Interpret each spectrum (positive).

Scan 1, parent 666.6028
strong (>30%): 264.2691 [C18H34N+] 630.6196 631.5655 [C41H75O4+ (loss of H2O + NH3)] 666.6025 [precursor]
medium (5-30%): 282.2794 [C18H36NO+] 339.2890 [C21H39O3+] 367.3217 [C23H43O3+] 612.6099 648.6296
weak (<5%): 252.2691 [C17H34N+]
ID: The ion is C41H80NO5+. Likely class: Glycerolipids. (p = 0.99). Elutes at 515 s.

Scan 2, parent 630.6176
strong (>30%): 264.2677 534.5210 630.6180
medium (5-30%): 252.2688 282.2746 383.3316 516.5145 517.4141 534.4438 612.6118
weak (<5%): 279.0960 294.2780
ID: Tentative composition C42H80NO2+. Elutes at 514 s.

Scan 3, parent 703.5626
strong (>30%): 703.5630 [precursor]
medium (5-30%): 335.2197 369.3526 [C27H45+] 698.6082
weak (<5%): 184.0731 243.2131 295.2269 594.1718 656.1601 657.1716 663.5635 685.5677 698.5273 698.5660 698.6700 701.3309
ID: Likely the lipid CE 18:2;O2 (C45H76O4, [M+Na]+). Another ion of the same compound would help confirm this. (p = 0.84). Elutes at 518 s.

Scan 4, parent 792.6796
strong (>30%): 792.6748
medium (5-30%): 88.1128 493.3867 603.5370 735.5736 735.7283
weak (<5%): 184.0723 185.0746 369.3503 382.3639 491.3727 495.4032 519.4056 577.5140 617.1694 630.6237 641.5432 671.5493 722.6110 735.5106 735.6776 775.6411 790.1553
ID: Precursor loses C6H10O5 to 630.6237. Low-mass fragments fit 88.1128 C5H14N+. Elutes at 516 s.

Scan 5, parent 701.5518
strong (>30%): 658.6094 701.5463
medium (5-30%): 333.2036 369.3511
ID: Tentative composition C45H74NaO4+. Another ion of the same compound would help confirm this. Much of the strong signal is not assigned to this ion. Elutes at 523 s.

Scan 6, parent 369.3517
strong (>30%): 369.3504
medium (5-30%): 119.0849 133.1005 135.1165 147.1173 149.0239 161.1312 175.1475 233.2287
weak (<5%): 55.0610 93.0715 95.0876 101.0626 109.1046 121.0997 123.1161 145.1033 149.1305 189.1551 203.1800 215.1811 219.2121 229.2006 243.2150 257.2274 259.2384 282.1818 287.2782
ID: The ion is C27H45+. Possibly formed in the source. Elutes at 517 s.

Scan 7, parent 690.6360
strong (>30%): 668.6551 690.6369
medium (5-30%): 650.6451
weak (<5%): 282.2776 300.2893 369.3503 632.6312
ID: Reads as inorganic or metal-containing ion. (p = 0.80). Elutes at 525 s.

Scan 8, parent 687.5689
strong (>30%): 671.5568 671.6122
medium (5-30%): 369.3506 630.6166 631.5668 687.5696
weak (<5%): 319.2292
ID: Tentative composition C47H75O3+. A better scan would help confirm this. Much of the strong signal is not assigned to this ion. Elutes at 515 s.

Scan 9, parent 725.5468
strong (>30%): 725.5480 [precursor]
medium (5-30%): 357.2034 [C20H30NaO4+] 369.3524 [C27H45+] 370.3558
weak (<5%): 355.1868 [C20H28NaO4+] 371.3577 688.5734 706.5092 723.2158 723.5283 723.5771 723.6098 723.7432
ID: [M+Na]+ of C47H74O4; best candidate, uncertain: CCCCCC(O)C=CC1C(=O)C=CC1CC=CCCCC(=O)OC1CCC2(C)C(=CCC3C2CCC2(C)C(C(C)CCCC(C)C)CCC32)C1. (p = 0.66). Elutes at 528 s.
Candidates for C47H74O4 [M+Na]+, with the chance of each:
  CCCCCC(O)C=CC1C(=O)C=CC1CC=CCCCC(=O)OC1CCC2(C)C(=CCC3C2CCC2(C)C(C(C)CCCC(C)C)CCC32)C1: 0.66
  other: 0.34

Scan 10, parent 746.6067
strong (>30%): 369.3521 [C27H45+] 746.6080 [precursor]
medium (5-30%): 722.6071
ID: Likely the lipid CE 22:6;O2 (C49H76O4, [M+NH4]+). (p = 0.79). Elutes at 526 s.

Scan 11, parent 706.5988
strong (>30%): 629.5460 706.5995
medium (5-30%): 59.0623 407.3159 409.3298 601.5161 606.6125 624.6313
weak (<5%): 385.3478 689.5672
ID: Tentative composition C43H80NO6+. Elutes at 520 s.

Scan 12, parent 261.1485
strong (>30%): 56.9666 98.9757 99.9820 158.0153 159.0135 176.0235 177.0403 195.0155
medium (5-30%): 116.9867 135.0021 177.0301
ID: Tentative composition C16H21O3+. Another ion of the same compound would help confirm this. Much of the strong signal is not assigned to this ion. Elutes at 519 s.

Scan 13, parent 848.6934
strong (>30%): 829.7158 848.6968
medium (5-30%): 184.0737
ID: The ion is C49H95NNaO8+. Another ion of the same compound would help confirm this. Elutes at 519 s.

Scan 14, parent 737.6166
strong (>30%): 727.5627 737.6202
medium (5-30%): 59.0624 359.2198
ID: Tentative composition C47H81N2O4+. Another ion of the same compound would help confirm this. Elutes at 529 s.

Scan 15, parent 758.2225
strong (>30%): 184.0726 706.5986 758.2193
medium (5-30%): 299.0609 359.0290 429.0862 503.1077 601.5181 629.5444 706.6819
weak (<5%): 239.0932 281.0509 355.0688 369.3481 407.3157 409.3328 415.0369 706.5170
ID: Reads as siloxane background ion. (p = 0.95). Elutes at 521 s.

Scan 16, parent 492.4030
strong (>30%): 102.1281 [C6H16N+]
medium (5-30%): 363.1706 369.3454 391.2890 419.2303 449.3384 449.3657 [C28H49O4+ (loss of C2H5N)] 475.2923 492.4016 [precursor]
weak (<5%): 449.4330
ID: Tentative composition C30H54NO4+. A better scan would help confirm this. (p = 0.74). Elutes at 517 s.

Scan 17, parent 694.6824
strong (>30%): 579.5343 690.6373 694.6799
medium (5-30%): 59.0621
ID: Reads as inorganic or metal-containing ion. (p = 0.80). Elutes at 525 s.

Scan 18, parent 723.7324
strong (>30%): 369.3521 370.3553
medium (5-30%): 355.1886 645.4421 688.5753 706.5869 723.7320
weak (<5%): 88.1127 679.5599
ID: Ranked ion formulas (unconfirmed): C46H95N2O3+, score 0.62. If right, neutral C46H94N2O3, [M+H]+. If C46H95N2O3+: fragment formulas: 369.3521 C27H45+, 88.1127 C5H14N+. Elutes at 528 s.

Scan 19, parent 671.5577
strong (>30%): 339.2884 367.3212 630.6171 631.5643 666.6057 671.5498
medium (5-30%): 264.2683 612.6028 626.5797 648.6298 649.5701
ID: The ion is C41H76NaO5+. Another ion of the same compound would help confirm this. Elutes at 515 s.

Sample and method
Organism: Mus musculus
Time: 10 months
Material: plasma
Treatment: maternal Mediterranean diet plus BPA
Study: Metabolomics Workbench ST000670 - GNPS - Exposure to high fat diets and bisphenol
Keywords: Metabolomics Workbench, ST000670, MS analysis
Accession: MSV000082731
